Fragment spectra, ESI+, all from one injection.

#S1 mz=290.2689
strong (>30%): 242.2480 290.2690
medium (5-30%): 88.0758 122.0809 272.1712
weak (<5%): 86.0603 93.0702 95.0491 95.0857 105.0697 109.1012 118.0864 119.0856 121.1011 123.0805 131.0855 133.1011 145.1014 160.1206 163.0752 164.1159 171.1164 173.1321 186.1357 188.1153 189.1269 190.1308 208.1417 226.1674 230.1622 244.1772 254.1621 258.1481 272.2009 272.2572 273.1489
Likely formula C16H35NO3 ([M+H]+, ion C16H36NO3+). Estimated probability 0.81. Retention time: 541 s.
Peak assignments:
- 88.0758 C4H10NO+
- 95.0491 C6H7O+ (C10H29NO2 lost)
- 95.0857 C7H11+ (C9H25NO3 lost)
- 109.1012 C8H13+ (C8H23NO3 lost)
- 118.0864 C5H12NO2+ (C11H24O lost)
- 119.0856 C9H11+ (C7H25NO3 lost)
- 121.1011 C9H13+ (C7H23NO3 lost)
- 122.0809 C4H12NO3+ (C12H24 lost)
- 123.0805 C8H11O+ (C8H25NO2 lost)
- 242.2480 C15H32NO+ (CH4O2 lost)
- 290.2690 C16H36NO3+ precursor
Candidates, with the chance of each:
- 0.11 16-hydroxypalmitic acid, O=C(O)CCCCCCCCCCCCCCCO as [M+NH4]+
- 0.09 N,N-bis(2-hydroxyethyl)dodecan-1-amine oxide, CCCCCCCCCCCC[N+]([O-])(CCO)CCO as [M+H]+
- 0.80 something else

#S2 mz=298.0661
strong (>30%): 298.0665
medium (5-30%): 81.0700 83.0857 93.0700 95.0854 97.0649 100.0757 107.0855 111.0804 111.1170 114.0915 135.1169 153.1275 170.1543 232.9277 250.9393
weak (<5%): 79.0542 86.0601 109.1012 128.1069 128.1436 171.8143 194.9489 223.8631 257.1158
By mass alone: 100.0757 C5H10NO+, 97.0649 C6H9O+, 95.0854 C7H11+, 93.0700 C7H9+, 86.0601 C4H8NO+, 83.0857 C6H11+, 81.0700 C6H9+, 79.0542 C6H7+. Retention time: 568 s.

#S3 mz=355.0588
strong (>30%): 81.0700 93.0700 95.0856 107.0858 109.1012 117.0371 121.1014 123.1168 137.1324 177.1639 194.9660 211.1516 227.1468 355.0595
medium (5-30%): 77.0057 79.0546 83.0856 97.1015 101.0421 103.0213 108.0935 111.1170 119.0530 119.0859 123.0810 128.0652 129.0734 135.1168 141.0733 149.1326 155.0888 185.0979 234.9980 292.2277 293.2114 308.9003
By mass alone: 149.1326 C11H17+, 137.1324 C10H17+, 135.1168 C10H15+, 123.1168 C9H15+, 123.0810 C8H11O+, 121.1014 C9H13+, 119.0859 C9H11+, 111.1170 C8H15+, 109.1012 C8H13+, 107.0858 C8H11+, 97.1015 C7H13+, 95.0856 C7H11+, 93.0700 C7H9+, 83.0856 C6H11+, 81.0700 C6H9+, 79.0546 C6H7+. Retention time: 573 s.

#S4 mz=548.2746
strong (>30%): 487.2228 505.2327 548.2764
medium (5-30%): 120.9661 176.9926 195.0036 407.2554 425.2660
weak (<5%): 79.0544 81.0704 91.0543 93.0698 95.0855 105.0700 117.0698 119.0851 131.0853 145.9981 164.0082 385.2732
Probably LPE 22:6, C27H44NO7P, as [M+Na]+. Estimated probability 0.78. Retention time: 599 s.
Peak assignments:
- 145.9981 C2H6NNaO3P+
- 176.9926 C3H7NaO5P+
- 195.0036 C3H9NaO6P+
- 385.2732 C25H37O3+ (C2H7NNaO4P lost)
- 407.2554 C25H36NaO3+ (C2H8NO4P lost)
- 487.2228 C25H37NaO6P+ (C2H7NO lost)
- 505.2327 C25H39NaO7P+ (C2H5N lost)
- 548.2764 C27H44NNaO7P+ precursor

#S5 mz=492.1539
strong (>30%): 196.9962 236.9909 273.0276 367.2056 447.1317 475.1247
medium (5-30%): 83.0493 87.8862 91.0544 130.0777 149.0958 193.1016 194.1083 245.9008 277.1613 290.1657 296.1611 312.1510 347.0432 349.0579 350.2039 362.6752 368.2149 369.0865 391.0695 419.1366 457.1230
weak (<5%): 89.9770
Losses from the precursor: CH3NO to 447.1317. By mass alone: 149.0958 C10H13O+, 91.0544 C7H7+, 83.0493 C5H7O+. Often a marker: 91.0544 (benzyl or tropylium); isomers are possible. Retention time: 610 s.

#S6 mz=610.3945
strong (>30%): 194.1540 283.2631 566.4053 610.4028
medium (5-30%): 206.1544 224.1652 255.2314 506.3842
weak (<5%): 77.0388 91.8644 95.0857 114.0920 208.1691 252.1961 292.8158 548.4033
Losses from the precursor: CO2 to 566.4053. Formula candidates: C33H56NO9+ (score 0.81, explains 85%). Under C33H56NO9+: assigned ions: 566.4053 C32H56NO7+, 506.3842 C30H52NO5+, 283.2631 C18H35O2+, 255.2314 C16H31O2+, 252.1961 C15H26NO2+, 224.1652 C13H22NO2+, 206.1544 C13H20NO+, 194.1540 C12H20NO+, 95.0857 C7H11+. Retention time: 640 s.

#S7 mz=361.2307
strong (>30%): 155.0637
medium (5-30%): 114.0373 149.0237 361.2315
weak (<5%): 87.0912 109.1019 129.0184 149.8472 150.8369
Formula candidates: C21H33N2OS+ (score 0.41, explains 62%). Retention time: 655 s.

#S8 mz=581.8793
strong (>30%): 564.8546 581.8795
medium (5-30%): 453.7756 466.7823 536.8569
Reads as inorganic or metal-containing ion. Estimated probability 0.65. Retention time: 663 s.

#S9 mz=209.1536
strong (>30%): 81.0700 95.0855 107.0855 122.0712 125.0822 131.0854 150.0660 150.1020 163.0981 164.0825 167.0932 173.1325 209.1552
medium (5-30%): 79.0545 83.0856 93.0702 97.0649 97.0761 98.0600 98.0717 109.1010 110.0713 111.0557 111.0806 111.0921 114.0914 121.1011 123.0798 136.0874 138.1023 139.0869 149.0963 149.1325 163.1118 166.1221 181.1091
Losses from the precursor: 2 H2O to 173.1325, C2H6O to 163.1118, C2H4O2 to 149.1325. By mass alone: 163.1118 C11H15O+, 149.1325 C11H17+, 149.0963 C10H13O+, 139.0869 C7H11N2O+, 138.1023 C7H12N3+, 136.0874 C7H10N3+, 121.1011 C9H13+, 111.0806 C7H11O+, 109.1010 C8H13+, 107.0855 C8H11+, 97.0649 C6H9O+, 95.0855 C7H11+, 93.0702 C7H9+, 83.0856 C6H11+, 81.0700 C6H9+, 79.0545 C6H7+. Retention time: 684 s.

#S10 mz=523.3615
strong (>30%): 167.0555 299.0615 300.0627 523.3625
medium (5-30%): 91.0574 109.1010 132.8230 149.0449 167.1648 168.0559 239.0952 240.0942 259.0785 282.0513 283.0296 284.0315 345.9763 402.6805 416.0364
Reads as siloxane background ion. Estimated probability 0.95. Retention time: 687 s.

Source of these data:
Source given for the study: environmental samples
MS platform: Q Exactive
Extract: solid phase extraction (PPL), methanol
Material: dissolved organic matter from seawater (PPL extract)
Setting: oxycline
Method: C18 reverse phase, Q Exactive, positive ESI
Title: Lab ETNP 2017 and 2018
Keywords: DOM, marine metabolomes
